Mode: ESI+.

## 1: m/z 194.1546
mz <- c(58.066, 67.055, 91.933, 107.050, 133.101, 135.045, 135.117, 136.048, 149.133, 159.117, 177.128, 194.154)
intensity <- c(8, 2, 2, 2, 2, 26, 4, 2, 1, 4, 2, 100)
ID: C12H20NO+; most likely C12H19NO as [M+H]+. No structure assigned. RT 378 s.

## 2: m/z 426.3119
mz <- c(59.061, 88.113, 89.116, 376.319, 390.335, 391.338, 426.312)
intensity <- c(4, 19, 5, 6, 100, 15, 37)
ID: Neutral losses: HCl to 390.335. Low-mass fragments fit 88.113 C5H14N+. No confident formula. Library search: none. RT 382 s.

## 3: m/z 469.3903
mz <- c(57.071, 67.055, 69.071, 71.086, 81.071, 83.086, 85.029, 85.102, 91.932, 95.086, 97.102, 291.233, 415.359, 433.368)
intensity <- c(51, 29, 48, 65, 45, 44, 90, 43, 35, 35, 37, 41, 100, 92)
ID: Best ion formula, uncertain: C28H53O5+. This scan alone may not settle the call. Confidence 0.68. RT 366 s.
Peaks: 433.368 = C28H49O3+ loss of 2 H2O; 415.359 = C28H47O2+ loss of 3 H2O; 97.102 = C7H13+; 95.086 = C7H11+; 85.102 = C6H13+; 85.029 = C4H5O2+; 83.086 = C6H11+; 81.071 = C6H9+; 71.086 = C5H11+; 69.071 = C5H9+; 67.055 = C5H7+; 57.071 = C4H9+

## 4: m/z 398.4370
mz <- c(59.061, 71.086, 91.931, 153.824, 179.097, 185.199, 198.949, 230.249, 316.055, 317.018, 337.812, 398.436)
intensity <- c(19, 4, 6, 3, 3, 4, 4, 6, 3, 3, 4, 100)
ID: Low-mass fragments fit 71.086 C5H11+, 59.061 C2H7N2+. No confident formula. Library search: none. RT 365 s.

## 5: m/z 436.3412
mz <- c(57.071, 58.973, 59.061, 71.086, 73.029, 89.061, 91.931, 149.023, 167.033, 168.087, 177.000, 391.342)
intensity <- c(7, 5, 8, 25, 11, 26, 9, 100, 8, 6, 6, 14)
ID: [M+NH4]+ of C26H42O4; a weak lead is Diisononyl phthalate, CC(C)CCCCCCOC(=O)c1ccccc1C(=O)OCCCCCCC(C)C or something close to it. Class: Benzene and substituted derivatives. Confidence 0.65. RT 391 s.
Structure candidates for C26H42O4 [M+NH4]+, most likely first: Diisononyl phthalate, CC(C)CCCCCCOC(=O)c1ccccc1C(=O)OCCCCCCC(C)C, p=0.42; Dinonyl phthalate, CCCCCCCCCOC(=O)c1ccccc1C(=O)OCCCCCCCCC, p=0.04; not listed, p=0.54
Peaks: 149.023 = C8H5O3+; 73.029 = C3H5O2+; 71.086 = C5H11+; 57.071 = C4H9+

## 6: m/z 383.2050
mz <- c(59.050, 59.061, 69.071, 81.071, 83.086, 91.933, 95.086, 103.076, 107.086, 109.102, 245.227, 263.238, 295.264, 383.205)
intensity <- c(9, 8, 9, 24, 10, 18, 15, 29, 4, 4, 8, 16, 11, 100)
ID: [M+Na]+ of C18H32O7, probably Tributyl citrate, CCCCOC(=O)CC(O)(CC(=O)OCCCC)C(=O)OCCCC. This scan alone may not settle the call. Confidence 0.73. RT 394 s.
Structure candidates for C18H32O7 [M+Na]+, most likely first: Tributyl citrate, CCCCOC(=O)CC(O)(CC(=O)OCCCC)C(=O)OCCCC, p=0.73; not listed, p=0.27
Peaks: 383.205 = C18H32NaO7+ precursor; 109.102 = C8H13+; 107.086 = C8H11+; 103.076 = C5H11O2+ (*C(=O)OCCCC); 95.086 = C7H11+; 83.086 = C6H11+; 81.071 = C6H9+; 69.071 = C5H9+; 59.050 = C3H7O+

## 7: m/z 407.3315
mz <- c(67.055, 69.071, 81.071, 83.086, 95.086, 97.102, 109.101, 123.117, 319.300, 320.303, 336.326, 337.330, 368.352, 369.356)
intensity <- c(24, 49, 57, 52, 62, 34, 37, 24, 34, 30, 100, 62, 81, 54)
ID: Low-mass fragments fit 123.117 C9H15+, 97.102 C7H13+, 95.086 C7H11+, 83.086 C6H11+, 81.071 C6H9+, 69.071 C5H9+, 67.055 C5H7+. No confident formula. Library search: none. RT 375 s.

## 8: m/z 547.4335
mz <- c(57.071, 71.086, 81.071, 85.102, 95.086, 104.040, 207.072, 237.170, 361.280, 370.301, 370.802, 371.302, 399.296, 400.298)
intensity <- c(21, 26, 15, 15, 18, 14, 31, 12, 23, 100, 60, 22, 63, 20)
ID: Best ion formula, uncertain: C29H59N2O7+. This ion alone may not settle the call. RT 406 s.

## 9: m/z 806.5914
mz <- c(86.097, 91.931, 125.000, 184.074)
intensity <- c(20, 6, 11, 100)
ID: A weak lead: PC 35:1;O2, C43H84NO10P, [M+H]+. Confidence 0.57. RT 389 s.
Peaks: 184.074 = C5H15NO4P+; 125.000 = C2H6O4P+; 86.097 = C5H12N+

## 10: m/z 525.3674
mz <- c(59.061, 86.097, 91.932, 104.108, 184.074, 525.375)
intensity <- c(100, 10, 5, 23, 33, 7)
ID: Low-mass fragments fit 104.108 C5H14NO+, 86.097 C5H12N+, 59.061 C2H7N2+. Often a marker: 104.108 (choline); isomers are possible. Tentative formulas, best first: C25H54N2O7P+ 0.21. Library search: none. RT 401 s.

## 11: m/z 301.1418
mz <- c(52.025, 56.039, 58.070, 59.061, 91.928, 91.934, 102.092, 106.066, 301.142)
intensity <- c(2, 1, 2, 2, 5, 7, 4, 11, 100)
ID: Low-mass fragments fit 106.066 C7H8N+, 59.061 C2H7N2+. No confident formula. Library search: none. RT 379 s.

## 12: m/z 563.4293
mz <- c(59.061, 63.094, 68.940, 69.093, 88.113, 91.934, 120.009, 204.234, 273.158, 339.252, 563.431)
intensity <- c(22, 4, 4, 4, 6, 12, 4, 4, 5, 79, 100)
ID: Low-mass fragments fit 88.113 C5H14N+, 59.061 C2H7N2+. No confident formula. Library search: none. RT 400 s.

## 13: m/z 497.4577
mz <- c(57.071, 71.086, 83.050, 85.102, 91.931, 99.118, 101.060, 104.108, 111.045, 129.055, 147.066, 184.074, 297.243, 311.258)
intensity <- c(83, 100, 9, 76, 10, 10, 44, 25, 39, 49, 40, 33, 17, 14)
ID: Low-mass fragments fit 104.108 C5H14NO+, 99.118 C7H15+, 85.102 C6H13+, 71.086 C5H11+, 57.071 C4H9+. Often a marker: 104.108 (choline); isomers are possible. No confident formula. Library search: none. RT 379 s.

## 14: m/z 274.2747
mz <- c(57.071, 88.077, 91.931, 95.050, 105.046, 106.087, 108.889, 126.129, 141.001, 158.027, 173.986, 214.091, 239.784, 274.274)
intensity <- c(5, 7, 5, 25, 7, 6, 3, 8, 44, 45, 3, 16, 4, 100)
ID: Ion formula C16H36NO2+; adduct and structure open. RT 395 s.

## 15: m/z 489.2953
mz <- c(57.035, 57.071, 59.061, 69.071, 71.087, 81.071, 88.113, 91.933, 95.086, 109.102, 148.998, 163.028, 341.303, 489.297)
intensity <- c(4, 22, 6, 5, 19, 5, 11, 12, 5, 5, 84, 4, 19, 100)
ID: C23H47NaO7P+; most likely C23H47O7P as [M+Na]+. No structure assigned. Class: Glycerophospholipids. Confidence 0.97. RT 405 s.
Structure candidates for C23H47O7P [M+Na]+, most likely first: CCCCCCCCCCCCCCCCCC(=O)OCC(O)COP(=O)(OC)OC (in silico), p=0.13; CCCCCCCCCCCCCCCCCC(=O)OCC(O)COP(=O)(O)OCC (in silico), p=0.07; not listed, p=0.80
Peaks: 489.297 = C23H47NaO7P+ precursor; 148.998 = C2H7NaO4P+; 109.102 = C8H13+; 95.086 = C7H11+; 81.071 = C6H9+; 71.087 = C5H11+; 69.071 = C5H9+; 57.071 = C4H9+; 57.035 = C3H5O+

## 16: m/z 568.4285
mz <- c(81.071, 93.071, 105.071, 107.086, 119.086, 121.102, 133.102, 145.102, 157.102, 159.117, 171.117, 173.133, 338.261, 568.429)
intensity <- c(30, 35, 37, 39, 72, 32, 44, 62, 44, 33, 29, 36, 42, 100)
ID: Low-mass fragments fit 157.102 C12H13+, 133.102 C10H13+, 121.102 C9H13+, 119.086 C9H11+, 107.086 C8H11+, 105.071 C8H9+, 93.071 C7H9+, 81.071 C6H9+. No confident formula. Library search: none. RT 387 s.

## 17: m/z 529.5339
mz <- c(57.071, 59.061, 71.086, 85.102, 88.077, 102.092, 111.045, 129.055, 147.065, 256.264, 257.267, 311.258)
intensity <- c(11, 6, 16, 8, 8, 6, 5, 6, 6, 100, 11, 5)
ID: Low-mass fragments fit 88.077 C4H10NO+, 85.102 C6H13+, 71.086 C5H11+, 59.061 C2H7N2+, 57.071 C4H9+. Tentative formulas, best first: C32H69N2O3+ 0.15. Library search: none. RT 366 s.

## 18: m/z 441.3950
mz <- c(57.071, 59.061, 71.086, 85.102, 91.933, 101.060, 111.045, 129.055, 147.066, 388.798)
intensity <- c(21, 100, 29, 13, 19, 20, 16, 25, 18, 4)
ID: C27H53O4+; most likely C27H52O4 as [M+H]+. No structure assigned. Class: Fatty Acyls. Confidence 0.88. RT 380 s.
Structure candidates for C27H52O4 [M+H]+, most likely first: CCCCCCCCCCCCCOC(=O)CCCCC(=O)OCCCCCCCC (in silico), p=0.14; not listed, p=0.86
Peaks: 147.066 = C6H11O4+; 129.055 = C6H9O3+; 111.045 = C6H7O2+; 101.060 = C5H9O2+; 85.102 = C6H13+; 71.086 = C5H11+; 57.071 = C4H9+

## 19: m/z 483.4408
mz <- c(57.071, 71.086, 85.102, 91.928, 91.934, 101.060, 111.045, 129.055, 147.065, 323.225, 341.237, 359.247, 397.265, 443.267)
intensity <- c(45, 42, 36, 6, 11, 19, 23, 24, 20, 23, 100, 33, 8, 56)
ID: C30H59O4+; most likely C30H58O4 as [M+H]+. No structure assigned. Some main peaks are unassigned, so the spectrum may be mixed. RT 405 s.

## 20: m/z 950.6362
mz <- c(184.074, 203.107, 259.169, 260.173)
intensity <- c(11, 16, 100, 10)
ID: Best ion formula, uncertain: C56H88NO11+. Confidence 0.51. RT 393 s.
Peaks: 259.169 = C17H23O2+; 203.107 = C13H15O2+

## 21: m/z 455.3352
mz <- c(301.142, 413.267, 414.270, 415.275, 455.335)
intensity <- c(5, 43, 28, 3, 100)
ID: Best ion formula, uncertain: C24H48NaO6+. This ion alone may not settle the call. RT 377 s.

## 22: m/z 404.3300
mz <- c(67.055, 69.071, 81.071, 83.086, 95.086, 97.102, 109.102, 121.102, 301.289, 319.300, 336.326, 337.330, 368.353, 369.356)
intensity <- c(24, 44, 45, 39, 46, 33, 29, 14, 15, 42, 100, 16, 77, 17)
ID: Best ion formula, uncertain: C23H47ClNO2+. Confidence 0.52. RT 381 s.
Peaks: 368.353 = C23H46NO2+ loss of HCl; 336.326 = C22H42NO+ loss of CH5ClO; 121.102 = C9H13+; 109.102 = C8H13+; 97.102 = C7H13+; 95.086 = C7H11+; 83.086 = C6H11+; 81.071 = C6H9+; 69.071 = C5H9+; 67.055 = C5H7+

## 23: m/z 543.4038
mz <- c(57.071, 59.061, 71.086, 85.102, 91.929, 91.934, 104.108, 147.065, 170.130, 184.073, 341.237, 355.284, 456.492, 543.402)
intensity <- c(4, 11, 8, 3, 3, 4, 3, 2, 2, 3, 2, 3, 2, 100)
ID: Low-mass fragments fit 104.108 C5H14NO+, 85.102 C6H13+, 71.086 C5H11+, 59.061 C2H7N2+, 57.071 C4H9+. Often a marker: 104.108 (choline); isomers are possible. No confident formula. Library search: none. RT 407 s.

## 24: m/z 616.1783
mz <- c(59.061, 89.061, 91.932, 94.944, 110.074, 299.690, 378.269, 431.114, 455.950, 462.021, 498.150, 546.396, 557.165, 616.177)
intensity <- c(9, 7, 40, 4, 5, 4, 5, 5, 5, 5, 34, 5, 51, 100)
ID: Low-mass fragments fit 89.061 C4H9O2+, 59.061 C2H7N2+. No confident formula. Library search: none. RT 389 s.

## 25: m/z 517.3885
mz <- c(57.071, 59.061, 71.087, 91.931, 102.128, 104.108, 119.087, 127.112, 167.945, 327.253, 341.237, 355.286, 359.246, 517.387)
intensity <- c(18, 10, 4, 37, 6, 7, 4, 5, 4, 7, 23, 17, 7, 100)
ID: Best ion formula, uncertain: C30H54NaO5+. This spectrum alone may not be enough to confirm it. RT 400 s.

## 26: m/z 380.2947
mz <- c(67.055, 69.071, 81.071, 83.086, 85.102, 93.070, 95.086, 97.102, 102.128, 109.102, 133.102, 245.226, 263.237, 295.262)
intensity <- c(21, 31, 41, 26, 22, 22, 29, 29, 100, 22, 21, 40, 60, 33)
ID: Tentative formulas, best first: C26H38NO+ 0.60; C19H43NO4P+ 0.22. Assuming C26H38NO+: fragments: 263.237 C18H31O+, 245.226 C18H29+, 133.102 C10H13+, 109.102 C8H13+, 102.128 C6H16N+, 97.102 C7H13+, 95.086 C7H11+, 93.070 C7H9+, 85.102 C6H13+, 83.086 C6H11+, 81.071 C6H9+, 69.071 C5H9+, 67.055 C5H7+. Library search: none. RT 390 s.

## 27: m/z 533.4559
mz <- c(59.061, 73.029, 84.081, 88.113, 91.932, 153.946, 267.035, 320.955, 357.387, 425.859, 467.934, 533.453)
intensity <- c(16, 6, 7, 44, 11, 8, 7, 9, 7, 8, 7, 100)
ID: Low-mass fragments fit 88.113 C5H14N+, 84.081 C5H10N+, 73.029 C3H5O2+, 59.061 C2H7N2+. No confident formula. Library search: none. RT 378 s.

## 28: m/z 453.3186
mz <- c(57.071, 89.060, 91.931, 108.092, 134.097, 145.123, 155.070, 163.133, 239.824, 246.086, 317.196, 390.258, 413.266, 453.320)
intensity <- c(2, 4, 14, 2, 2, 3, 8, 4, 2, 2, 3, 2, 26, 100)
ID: Best ion formula, uncertain: C24H46NaO6+. This scan alone may not settle the call. RT 406 s.

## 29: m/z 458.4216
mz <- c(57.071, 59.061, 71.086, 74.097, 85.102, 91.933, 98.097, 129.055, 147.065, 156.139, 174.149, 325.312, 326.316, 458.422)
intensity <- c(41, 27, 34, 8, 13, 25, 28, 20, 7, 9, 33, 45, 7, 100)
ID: Best ion formula, uncertain: C27H56NO4+. This scan alone may not settle the call. Confidence 0.75. RT 396 s.
Peaks: 458.422 = C27H56NO4+ precursor; 325.312 = C21H41O2+; 174.149 = C9H20NO2+; 156.139 = C9H18NO+; 147.065 = C6H11O4+; 129.055 = C6H9O3+; 98.097 = C6H12N+; 85.102 = C6H13+; 74.097 = C4H12N+; 71.086 = C5H11+; 57.071 = C4H9+

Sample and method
Organism or sample type: Homo sapiens
Instrument: Q-Exactive
Preparation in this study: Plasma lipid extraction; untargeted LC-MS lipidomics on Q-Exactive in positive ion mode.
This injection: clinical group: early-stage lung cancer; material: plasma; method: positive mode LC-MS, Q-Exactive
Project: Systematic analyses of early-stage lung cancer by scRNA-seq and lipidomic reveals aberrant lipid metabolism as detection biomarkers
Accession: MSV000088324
